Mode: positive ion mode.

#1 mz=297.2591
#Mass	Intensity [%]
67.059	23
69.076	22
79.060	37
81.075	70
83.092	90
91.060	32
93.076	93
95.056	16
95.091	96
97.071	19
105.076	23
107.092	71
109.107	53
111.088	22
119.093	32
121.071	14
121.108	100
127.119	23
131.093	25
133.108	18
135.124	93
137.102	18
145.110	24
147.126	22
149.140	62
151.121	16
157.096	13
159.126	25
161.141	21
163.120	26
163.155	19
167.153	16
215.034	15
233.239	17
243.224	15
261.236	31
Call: Mass differences fit 2 H2O to 261.236. By mass alone: 163.155 C6H19N4O+, 149.140 C5H17N4O+. No confident formula. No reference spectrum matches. Retention time: 5.5 min.

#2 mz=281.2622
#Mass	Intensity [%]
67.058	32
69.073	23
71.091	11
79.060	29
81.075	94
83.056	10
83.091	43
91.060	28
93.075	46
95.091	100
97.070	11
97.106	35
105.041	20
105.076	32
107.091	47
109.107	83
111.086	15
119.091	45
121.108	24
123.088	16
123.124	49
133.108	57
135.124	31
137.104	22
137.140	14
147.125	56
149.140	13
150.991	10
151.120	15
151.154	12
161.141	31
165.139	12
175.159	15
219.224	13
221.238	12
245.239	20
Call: Mass differences fit 2 H2O to 245.239. No confident formula. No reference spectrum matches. Retention time: 6.1 min.

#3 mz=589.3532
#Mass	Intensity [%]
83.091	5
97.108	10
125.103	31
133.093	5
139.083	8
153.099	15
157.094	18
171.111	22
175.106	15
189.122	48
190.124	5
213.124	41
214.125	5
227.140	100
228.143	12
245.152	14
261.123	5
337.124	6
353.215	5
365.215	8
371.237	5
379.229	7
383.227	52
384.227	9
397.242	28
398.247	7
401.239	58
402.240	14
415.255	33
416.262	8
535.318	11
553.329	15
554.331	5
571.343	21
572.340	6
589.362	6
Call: Mass differences fit H2O to 571.343, 2 H2O to 553.329, 3 H2O to 535.318. No confident formula. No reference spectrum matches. Retention time: 5.6 min.

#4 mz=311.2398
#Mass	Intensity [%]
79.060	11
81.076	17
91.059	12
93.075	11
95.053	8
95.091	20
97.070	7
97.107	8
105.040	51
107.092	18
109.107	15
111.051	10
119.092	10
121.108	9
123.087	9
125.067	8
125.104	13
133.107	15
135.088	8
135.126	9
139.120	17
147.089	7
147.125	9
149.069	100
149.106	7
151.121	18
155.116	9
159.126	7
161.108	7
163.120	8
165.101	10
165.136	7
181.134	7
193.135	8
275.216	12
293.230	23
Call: Mass differences fit H2O to 293.230. By mass alone: 147.125 C5H15N4O+. No confident formula. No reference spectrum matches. Retention time: 4.9 min.

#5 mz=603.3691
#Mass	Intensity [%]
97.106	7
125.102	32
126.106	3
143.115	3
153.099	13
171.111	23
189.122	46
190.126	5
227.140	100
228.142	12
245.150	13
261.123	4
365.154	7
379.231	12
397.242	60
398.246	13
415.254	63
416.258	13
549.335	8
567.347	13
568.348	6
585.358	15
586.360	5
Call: Mass differences fit H2O to 585.358, 2 H2O to 567.347. No confident formula. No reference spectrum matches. Retention time: 5.8 min.

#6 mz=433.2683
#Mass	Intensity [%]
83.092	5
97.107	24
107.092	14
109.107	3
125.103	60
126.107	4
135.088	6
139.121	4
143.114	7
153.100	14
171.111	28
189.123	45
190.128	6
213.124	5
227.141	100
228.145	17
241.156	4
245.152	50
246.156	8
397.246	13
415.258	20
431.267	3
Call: Mass differences fit H2O to 415.258, 2 H2O to 397.246. Ranked ion formulas (unconfirmed): C22H38N2NaO5+ 0.25. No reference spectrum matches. Retention time: 4.9 min.

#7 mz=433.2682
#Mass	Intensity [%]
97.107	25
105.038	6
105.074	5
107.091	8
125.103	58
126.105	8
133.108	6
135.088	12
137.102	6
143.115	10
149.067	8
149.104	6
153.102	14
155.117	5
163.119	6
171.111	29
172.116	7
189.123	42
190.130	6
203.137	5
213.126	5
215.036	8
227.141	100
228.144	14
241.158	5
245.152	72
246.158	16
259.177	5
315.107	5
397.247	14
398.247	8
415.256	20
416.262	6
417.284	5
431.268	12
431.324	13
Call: Mass differences fit H2O to 415.256, 2 H2O to 397.247. No confident formula. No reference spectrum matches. Retention time: 4.8 min.

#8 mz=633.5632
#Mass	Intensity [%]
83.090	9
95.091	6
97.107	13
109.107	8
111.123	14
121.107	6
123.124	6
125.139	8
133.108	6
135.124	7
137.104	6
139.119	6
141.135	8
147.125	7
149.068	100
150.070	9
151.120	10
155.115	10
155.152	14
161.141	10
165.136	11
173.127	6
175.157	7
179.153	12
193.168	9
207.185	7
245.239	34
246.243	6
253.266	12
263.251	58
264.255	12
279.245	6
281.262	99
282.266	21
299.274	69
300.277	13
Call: By mass alone: 161.141 C6H17N4O+, 147.125 C5H15N4O+. No confident formula. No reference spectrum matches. Retention time: 6.1 min.

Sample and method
Organism or sample type: Homo sapiens
MS platform: maXis
Preparation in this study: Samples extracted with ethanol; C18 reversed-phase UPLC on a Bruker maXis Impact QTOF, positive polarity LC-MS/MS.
Method: C18 RP-UPLC maXis Impact positive mode
Clinical group: healthy late preterm infant
Material: oral cavity swab
